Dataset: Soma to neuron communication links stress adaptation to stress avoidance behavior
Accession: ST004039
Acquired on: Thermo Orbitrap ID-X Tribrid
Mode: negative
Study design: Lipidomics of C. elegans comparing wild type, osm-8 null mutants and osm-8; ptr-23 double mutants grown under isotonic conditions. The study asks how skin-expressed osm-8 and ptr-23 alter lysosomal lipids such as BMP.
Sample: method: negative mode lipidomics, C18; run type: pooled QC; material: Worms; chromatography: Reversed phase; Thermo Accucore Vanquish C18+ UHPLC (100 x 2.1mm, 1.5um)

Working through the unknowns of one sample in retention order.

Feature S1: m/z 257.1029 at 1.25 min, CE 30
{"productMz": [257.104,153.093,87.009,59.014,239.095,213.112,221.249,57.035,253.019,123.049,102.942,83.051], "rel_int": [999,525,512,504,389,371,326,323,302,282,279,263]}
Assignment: Ion formula C12H17O6-; adduct and structure open. This scan alone may not settle the call. The spectrum may be mixed.
Peak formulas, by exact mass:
  257.104 = C12H17O6- (precursor)
  153.093 = C9H13O2-
  87.009 = C3H3O3-
  83.051 = C5H7O-
  59.014 = C2H3O2-
  57.035 = C3H5O-

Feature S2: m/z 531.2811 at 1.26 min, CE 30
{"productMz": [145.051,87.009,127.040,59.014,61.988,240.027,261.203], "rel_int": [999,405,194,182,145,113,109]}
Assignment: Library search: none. Formula: undetermined. The spectrum may be mixed.

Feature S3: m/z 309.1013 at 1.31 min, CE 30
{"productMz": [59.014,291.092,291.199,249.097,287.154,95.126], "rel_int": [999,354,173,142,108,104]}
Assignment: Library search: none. Formula: undetermined. Losses from the precursor: H2O to 291.092. The spectrum may be mixed.

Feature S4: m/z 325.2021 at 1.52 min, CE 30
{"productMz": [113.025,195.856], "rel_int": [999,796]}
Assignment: Best ion formula, uncertain: C18H29O5-. Another ion of the same compound would help confirm this. The spectrum may be mixed.
Peak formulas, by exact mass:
  113.025 = C5H5O3-

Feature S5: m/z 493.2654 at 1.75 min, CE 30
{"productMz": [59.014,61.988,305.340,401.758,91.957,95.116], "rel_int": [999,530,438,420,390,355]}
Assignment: Best ion formula, uncertain: C23H41O11-. Another ion of the same compound would help confirm this. Much of the strong signal is not assigned to this ion. The spectrum may be mixed.

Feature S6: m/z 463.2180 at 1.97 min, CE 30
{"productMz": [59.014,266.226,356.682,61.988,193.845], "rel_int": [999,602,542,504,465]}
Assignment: Best ion formula, uncertain: C21H35O11-. The spectrum may be mixed.

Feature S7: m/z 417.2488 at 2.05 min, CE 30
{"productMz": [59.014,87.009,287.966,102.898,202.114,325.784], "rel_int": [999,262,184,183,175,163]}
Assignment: Ion formula C21H37O8-; adduct and structure open. This scan alone may not settle the call. The spectrum may be mixed.
Peak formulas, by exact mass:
  87.009 = C3H3O3-
  59.014 = C2H3O2-

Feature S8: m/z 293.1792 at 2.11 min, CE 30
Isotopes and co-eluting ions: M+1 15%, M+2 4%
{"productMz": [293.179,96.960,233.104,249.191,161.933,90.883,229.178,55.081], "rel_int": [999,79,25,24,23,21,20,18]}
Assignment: Best ion formula, uncertain: C14H29O4S-.

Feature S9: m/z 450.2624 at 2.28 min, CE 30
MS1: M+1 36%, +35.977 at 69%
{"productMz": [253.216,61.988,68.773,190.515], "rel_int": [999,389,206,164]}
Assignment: Best ion formula, uncertain: C21H41NO7P-. This scan alone may not settle the call.

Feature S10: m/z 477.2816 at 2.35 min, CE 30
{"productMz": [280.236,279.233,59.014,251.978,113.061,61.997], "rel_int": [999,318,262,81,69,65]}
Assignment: Ion formula C23H43NO7P-; adduct and structure open. The selected precursor is its M+1 isotope peak. The spectrum may be mixed.

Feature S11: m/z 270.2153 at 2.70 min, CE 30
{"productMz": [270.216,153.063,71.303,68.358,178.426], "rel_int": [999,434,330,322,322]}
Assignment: Best ion formula, uncertain: C16H29O3-. The selected precursor is its M+1 isotope peak. The spectrum may be mixed.

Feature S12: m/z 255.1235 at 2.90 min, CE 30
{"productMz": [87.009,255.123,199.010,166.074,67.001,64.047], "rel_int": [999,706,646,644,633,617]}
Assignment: Best ion formula, uncertain: C13H19O5-. The spectrum may be mixed.

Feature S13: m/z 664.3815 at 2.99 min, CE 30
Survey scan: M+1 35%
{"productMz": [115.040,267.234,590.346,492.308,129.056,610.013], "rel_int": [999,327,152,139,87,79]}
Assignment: Likely the lipid PC 22:2;O (C30H56NO9P, [M+CH3COO]-).
Peak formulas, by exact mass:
  590.346 = C29H53NO9P- (C3H6O2 lost)
  492.308 = C24H47NO7P-
  267.234 = C17H31O2-
  129.056 = C6H9O3-
  115.040 = C5H7O3-

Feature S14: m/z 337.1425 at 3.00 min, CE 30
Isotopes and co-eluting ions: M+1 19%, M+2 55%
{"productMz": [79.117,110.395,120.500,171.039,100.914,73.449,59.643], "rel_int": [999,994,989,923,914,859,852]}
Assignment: Best ion formula, uncertain: C15H26ClO6-. Another ion of the same compound would help confirm this. Much of the strong signal is not assigned to this ion.

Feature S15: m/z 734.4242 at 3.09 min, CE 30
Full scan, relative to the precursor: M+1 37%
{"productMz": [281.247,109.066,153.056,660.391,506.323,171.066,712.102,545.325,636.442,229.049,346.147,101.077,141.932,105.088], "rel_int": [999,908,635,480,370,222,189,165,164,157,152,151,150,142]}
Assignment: Ion formula C36H65NO12P-; adduct and structure open.
